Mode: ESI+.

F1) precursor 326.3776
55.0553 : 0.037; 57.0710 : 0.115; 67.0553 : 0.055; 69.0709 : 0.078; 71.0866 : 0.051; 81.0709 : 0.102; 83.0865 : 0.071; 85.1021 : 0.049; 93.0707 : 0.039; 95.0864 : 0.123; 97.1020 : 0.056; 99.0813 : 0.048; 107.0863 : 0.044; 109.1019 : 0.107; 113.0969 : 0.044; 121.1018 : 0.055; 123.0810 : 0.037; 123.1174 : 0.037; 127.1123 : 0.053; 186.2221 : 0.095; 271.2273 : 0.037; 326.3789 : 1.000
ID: Best ion formula, uncertain: C22H48N+. Retention 10.2 min.

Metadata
Source given for the study: environmental samples
Preparation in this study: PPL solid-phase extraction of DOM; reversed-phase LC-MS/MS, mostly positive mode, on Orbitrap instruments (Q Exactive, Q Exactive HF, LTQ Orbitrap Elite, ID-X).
This injection: method: laboratory 12; material: algae extract; extract: PPL solid-phase extraction
Study: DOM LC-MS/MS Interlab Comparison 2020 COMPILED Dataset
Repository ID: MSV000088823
